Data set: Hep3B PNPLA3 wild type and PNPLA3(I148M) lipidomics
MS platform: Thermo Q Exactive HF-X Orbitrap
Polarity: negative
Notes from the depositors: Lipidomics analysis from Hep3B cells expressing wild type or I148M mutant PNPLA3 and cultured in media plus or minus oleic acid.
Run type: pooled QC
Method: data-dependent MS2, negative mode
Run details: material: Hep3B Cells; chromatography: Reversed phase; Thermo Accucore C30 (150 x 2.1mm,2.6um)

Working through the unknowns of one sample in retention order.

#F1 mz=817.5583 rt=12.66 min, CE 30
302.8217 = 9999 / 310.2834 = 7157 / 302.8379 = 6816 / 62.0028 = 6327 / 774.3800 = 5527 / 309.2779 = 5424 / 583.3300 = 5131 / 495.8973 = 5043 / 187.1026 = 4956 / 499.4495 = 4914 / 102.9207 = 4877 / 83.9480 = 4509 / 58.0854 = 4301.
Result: Best ion formula, uncertain: C44H82O11P-. Another ion of the same compound would help confirm this. Much of the strong signal is not assigned to this ion.

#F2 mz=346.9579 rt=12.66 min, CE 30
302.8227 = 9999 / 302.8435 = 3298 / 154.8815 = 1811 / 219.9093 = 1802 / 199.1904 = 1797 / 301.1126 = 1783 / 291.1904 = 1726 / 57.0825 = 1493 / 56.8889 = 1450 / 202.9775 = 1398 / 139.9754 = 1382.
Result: Reads as inorganic or metal-containing ion.

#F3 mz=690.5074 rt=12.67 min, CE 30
255.2327 = 9999 "C16H31O2-" / 302.8410 = 2374 / 302.8189 = 2210 / 579.0103 = 699 / 213.1340 = 686 / 549.3553 = 658 "C28H54O8P-" / 334.2682 = 641 / 112.9288 = 629 / 156.1765 = 613 "C10H22N-" / 114.1138 = 612 / 548.8271 = 609 / 445.1194 = 583 / 218.0258 = 575 / 72.0704 = 557 / 436.6609 = 525.
Result: Tentatively the lipid PE 32:0 (C37H74NO8P, [M-H]-).

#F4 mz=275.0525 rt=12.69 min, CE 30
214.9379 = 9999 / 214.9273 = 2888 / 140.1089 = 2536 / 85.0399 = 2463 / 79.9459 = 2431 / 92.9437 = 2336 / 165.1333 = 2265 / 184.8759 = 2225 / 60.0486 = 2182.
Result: Reads as inorganic or metal-containing ion.

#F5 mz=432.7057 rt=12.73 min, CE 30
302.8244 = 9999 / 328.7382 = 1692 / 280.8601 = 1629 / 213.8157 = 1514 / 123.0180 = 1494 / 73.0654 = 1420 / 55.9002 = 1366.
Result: Reads as inorganic or metal-containing ion.

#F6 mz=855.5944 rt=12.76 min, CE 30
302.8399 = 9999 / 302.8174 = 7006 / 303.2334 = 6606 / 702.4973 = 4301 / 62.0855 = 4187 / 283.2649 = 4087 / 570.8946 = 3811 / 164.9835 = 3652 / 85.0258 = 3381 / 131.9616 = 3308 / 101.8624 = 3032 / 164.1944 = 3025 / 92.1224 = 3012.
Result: Best ion formula, uncertain: C47H85NO10P-. What was isolated is the M+1 isotope of that ion.

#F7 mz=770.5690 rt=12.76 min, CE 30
281.2483 = 9999 "C18H33O2-".
Result: Likely formula C43H82NO8P ([M-H]-, ion C43H81NO8P-). Likely class: Glycerophospholipids.
Chance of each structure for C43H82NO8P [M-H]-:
- 0.11 PE-NMe2(18:1(11Z)/18:1(9Z)), CCCCCCC=CCCCCCCCCCC(=O)OCC(COP(=O)(O)OCCN(C)C)OC(=O)CCCCCCCC=CCCCCCCCC
- 0.89 other

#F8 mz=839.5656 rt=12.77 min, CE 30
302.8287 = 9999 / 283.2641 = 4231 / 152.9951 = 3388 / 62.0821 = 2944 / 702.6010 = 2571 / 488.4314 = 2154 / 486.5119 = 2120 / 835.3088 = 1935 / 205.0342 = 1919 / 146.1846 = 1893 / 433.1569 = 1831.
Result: Best ion formula, uncertain: C46H81NO10P-. What was isolated is the M+1 isotope of that ion.

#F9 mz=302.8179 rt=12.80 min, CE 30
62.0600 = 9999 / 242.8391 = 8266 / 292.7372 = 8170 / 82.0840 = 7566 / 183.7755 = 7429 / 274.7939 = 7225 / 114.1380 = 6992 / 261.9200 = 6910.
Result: Reads as inorganic or metal-containing ion. The spectrum may be mixed.

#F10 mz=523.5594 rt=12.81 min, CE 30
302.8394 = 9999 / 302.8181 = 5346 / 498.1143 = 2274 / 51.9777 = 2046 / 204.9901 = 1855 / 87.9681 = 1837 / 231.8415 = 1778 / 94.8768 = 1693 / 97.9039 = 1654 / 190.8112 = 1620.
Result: Reads as inorganic or metal-containing ion.

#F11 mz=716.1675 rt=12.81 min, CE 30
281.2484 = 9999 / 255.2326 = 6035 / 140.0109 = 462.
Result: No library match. Ranked ion formulas (unconfirmed): C29H34NO20- 0.94. Top candidate: [M-H]- of C29H35NO20. The spectrum may be mixed.

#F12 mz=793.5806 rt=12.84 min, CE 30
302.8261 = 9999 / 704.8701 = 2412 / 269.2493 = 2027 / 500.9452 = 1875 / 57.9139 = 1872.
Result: Best ion formula, uncertain: C42H83NO10P-. What was isolated is the M+1 isotope of that ion.

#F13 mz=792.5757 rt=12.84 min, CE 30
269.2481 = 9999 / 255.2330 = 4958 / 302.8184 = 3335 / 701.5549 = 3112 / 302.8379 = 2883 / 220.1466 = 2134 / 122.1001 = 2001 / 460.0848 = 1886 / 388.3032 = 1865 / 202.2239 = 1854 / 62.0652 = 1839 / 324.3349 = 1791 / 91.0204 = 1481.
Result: Composition C42H83NO10P-; not identified further.

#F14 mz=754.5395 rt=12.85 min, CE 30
305.2486 = 9999 "C20H33O2-" / 269.2485 = 3174 "C17H33O2-" / 302.8347 = 2893 / 280.2438 = 2639 / 173.0879 = 2629 / 215.8511 = 2458 / 59.0025 = 2409.
Result: Likely formula C42H78NO8P ([M-H]-, ion C42H77NO8P-). Likely class: Glycerophospholipids.

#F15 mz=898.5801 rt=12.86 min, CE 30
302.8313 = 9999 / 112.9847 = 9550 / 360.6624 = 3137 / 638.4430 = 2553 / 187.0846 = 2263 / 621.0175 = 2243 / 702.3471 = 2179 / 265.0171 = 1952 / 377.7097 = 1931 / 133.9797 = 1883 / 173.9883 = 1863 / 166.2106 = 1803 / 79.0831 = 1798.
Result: Composition C46H86NNaO12P-; not identified further. Another ion of the same compound would help confirm this. Much of the strong signal is not assigned to this ion.

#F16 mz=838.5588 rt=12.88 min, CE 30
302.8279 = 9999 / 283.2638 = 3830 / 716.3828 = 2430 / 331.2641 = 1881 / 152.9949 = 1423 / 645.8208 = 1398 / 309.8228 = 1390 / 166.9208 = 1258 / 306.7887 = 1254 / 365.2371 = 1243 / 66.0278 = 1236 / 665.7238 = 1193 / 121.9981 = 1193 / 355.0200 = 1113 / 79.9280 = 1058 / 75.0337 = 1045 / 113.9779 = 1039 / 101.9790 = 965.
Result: Composition C44H82NNaO10P-; not identified further. Another ion of the same compound would help confirm this. Much of the strong signal is not assigned to this ion.

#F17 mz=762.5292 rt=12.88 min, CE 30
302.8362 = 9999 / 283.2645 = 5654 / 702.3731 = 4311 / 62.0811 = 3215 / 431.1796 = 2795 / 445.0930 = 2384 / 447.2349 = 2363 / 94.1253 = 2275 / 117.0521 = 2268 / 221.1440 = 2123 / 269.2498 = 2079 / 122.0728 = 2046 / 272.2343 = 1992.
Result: Best ion formula, uncertain: C40H77NO10P-. Much of the strong signal is not assigned to this ion.

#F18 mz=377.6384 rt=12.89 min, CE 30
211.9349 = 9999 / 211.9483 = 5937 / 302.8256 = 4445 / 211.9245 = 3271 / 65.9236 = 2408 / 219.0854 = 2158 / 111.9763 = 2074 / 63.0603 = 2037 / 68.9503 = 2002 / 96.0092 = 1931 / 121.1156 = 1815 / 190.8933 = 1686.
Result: Reads as inorganic or metal-containing ion.

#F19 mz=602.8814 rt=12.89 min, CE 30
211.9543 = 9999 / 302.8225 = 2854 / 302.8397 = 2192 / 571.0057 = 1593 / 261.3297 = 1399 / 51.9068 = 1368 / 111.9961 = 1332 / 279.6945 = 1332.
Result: Reads as inorganic or metal-containing ion.

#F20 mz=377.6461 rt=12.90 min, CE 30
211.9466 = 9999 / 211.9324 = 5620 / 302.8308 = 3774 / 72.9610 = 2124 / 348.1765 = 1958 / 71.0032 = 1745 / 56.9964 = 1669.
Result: Reads as inorganic or metal-containing ion.

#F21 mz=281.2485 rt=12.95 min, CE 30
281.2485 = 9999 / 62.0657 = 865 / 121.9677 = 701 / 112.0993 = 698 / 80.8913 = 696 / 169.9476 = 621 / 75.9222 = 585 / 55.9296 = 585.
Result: Best ion formula, uncertain: C18H33O2-. Possibly formed in the source.

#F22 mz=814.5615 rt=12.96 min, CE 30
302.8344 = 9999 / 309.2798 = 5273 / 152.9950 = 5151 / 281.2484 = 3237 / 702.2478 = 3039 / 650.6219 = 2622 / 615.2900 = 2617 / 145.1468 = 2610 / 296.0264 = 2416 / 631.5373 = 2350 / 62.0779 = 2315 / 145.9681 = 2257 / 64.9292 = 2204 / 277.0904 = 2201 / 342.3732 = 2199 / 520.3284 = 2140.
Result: Best ion formula, uncertain: C44H81NO10P-. This scan alone may not settle the call.
